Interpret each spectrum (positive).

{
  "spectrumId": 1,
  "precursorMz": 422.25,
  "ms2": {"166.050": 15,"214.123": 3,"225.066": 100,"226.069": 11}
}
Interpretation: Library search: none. No formula scored well. RT = 32.6 min

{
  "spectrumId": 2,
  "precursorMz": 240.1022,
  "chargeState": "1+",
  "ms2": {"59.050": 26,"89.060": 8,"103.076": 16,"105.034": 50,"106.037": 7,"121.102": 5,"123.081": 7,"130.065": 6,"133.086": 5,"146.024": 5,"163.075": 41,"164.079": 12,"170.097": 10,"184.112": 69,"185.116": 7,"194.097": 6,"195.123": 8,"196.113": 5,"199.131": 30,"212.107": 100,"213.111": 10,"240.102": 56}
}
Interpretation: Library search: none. No formula scored well. Small ions: 170.097 C12H12N+, 130.065 C9H8N+, 103.076 C5H11O2+, 89.060 C4H9O2+. RT = 32.6 min

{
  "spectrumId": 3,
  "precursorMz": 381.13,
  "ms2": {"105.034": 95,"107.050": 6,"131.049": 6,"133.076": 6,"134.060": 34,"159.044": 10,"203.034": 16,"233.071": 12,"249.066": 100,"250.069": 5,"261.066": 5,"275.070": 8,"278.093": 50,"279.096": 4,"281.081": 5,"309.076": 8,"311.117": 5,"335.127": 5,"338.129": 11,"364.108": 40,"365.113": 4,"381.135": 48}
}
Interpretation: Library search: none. No formula scored well. Small ions: 133.076 C8H9N2+, 107.050 C7H7O+. RT = 32.7 min

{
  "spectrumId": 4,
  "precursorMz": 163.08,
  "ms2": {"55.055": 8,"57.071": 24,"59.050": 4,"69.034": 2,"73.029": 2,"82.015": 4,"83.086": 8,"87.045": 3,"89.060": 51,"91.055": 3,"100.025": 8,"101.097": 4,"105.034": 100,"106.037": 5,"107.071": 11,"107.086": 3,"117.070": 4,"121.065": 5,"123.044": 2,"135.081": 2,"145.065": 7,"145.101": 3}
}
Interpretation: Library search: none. No formula scored well. Small ions: 89.060 C4H9O2+. RT = 32.7 min

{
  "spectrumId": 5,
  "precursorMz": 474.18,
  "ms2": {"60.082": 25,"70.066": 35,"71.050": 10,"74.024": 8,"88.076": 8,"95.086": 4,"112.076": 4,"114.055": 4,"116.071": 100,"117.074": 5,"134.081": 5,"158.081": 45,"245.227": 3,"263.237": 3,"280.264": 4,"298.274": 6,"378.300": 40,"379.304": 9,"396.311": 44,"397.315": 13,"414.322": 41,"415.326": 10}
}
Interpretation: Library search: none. No formula scored well. Small ions: 158.081 C7H12NO3+, 116.071 C5H10NO2+, 88.076 C4H10NO+. RT = 32.7 min

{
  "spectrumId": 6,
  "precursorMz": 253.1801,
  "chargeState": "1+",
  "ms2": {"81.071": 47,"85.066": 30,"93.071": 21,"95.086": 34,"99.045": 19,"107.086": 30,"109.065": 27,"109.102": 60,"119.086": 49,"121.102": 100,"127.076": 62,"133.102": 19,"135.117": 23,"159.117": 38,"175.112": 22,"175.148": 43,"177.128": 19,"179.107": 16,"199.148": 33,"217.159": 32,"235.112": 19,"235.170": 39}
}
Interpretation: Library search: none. No formula scored well. Small ions: 135.117 C10H15+, 133.102 C10H13+, 127.076 C7H11O2+, 121.102 C9H13+, 119.086 C9H11+, 109.102 C8H13+, 109.065 C7H9O+, 107.086 C8H11+, 99.045 C5H7O2+, 95.086 C7H11+, 93.071 C7H9+. RT = 32.7 min

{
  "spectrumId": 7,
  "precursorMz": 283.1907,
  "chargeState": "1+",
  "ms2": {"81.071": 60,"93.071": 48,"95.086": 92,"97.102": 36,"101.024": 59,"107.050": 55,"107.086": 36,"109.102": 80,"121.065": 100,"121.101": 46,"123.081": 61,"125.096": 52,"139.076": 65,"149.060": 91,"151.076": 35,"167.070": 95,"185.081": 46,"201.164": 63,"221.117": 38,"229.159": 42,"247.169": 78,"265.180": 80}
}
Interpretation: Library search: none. No formula scored well. Small ions: 125.096 C8H13O+, 123.081 C8H11O+, 121.101 C9H13+, 121.065 C8H9O+, 109.102 C8H13+, 107.086 C8H11+, 107.050 C7H7O+, 101.024 C4H5O3+, 97.102 C7H13+, 95.086 C7H11+, 93.071 C7H9+. RT = 32.7 min

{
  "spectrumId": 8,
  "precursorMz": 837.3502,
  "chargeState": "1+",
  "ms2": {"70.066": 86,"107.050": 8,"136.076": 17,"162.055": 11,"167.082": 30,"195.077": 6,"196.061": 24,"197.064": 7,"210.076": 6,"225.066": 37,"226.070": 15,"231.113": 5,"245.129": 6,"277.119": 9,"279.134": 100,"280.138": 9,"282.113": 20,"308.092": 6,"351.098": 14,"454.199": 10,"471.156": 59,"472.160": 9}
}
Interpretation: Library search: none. No formula scored well. Small ions: 167.082 C8H11N2O2+, 136.076 C8H10NO+, 107.050 C7H7O+. RT = 32.7 min

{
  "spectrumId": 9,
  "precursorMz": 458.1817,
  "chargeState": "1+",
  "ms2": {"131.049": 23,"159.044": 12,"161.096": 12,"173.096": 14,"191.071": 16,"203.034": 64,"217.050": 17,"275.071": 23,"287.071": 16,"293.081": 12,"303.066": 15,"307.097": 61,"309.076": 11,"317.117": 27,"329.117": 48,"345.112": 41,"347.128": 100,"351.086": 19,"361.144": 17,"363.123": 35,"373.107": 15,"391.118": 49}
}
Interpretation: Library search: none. No formula scored well. RT = 32.8 min

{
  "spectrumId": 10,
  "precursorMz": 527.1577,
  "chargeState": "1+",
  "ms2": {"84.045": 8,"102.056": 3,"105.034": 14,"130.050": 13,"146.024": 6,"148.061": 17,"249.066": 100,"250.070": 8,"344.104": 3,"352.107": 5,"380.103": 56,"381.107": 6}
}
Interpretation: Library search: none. No formula scored well. Small ions: 148.061 C5H10NO4+, 130.050 C5H8NO3+. RT = 32.8 min

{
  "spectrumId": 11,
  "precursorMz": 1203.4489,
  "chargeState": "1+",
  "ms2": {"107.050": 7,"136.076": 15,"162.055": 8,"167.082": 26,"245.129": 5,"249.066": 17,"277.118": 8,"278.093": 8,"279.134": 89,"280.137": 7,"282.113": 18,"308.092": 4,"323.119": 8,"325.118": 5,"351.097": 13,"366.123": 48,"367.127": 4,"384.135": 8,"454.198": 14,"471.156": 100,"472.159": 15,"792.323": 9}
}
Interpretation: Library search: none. No formula scored well. Small ions: 167.082 C8H11N2O2+, 136.076 C8H10NO+, 107.050 C7H7O+. RT = 32.8 min

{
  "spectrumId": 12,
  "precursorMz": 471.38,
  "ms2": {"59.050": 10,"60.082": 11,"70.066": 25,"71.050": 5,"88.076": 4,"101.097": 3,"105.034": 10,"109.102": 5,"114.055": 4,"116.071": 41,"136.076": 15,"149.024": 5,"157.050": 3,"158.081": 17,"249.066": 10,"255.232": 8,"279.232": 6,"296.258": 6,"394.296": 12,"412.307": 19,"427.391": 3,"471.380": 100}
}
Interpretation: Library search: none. No formula scored well. Small ions: 158.081 C7H12NO3+, 157.050 C7H9O4+, 136.076 C8H10NO+, 116.071 C5H10NO2+, 114.055 C5H8NO2+, 109.102 C8H13+, 101.097 C6H13O+, 88.076 C4H10NO+. RT = 32.8 min

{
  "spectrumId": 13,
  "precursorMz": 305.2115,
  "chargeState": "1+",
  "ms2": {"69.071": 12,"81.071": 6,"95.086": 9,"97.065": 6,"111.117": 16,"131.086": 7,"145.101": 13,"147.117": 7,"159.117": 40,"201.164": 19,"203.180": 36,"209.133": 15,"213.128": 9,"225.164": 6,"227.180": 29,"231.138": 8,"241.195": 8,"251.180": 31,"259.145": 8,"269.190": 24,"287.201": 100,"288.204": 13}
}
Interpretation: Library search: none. No formula scored well. Small ions: 159.117 C12H15+, 147.117 C11H15+, 145.101 C11H13+, 131.086 C10H11+, 111.117 C8H15+, 97.065 C6H9O+, 95.086 C7H11+. RT = 32.9 min

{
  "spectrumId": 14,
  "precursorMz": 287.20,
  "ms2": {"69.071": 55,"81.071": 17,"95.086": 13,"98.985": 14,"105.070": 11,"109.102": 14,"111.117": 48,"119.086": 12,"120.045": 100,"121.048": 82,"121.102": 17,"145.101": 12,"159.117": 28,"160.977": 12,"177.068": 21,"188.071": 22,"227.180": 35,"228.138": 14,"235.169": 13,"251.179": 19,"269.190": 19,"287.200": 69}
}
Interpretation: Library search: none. No formula scored well. Small ions: 159.117 C12H15+, 145.101 C11H13+, 121.102 C9H13+, 119.086 C9H11+, 111.117 C8H15+, 109.102 C8H13+, 105.070 C8H9+, 95.086 C7H11+. RT = 32.9 min

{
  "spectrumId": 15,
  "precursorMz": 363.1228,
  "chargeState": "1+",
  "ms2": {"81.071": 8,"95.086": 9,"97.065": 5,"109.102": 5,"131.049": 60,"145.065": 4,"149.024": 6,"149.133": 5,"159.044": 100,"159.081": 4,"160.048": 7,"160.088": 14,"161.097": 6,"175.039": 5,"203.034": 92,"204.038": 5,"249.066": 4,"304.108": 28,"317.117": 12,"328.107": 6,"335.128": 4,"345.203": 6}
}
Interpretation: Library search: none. No formula scored well. Small ions: 149.133 C11H17+, 109.102 C8H13+, 95.086 C7H11+. RT = 32.9 min

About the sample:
Sample origin: Aspergillus terreus
Mass spectrometer: Q Exactive
Title: FAC-MS A terreus
MassIVE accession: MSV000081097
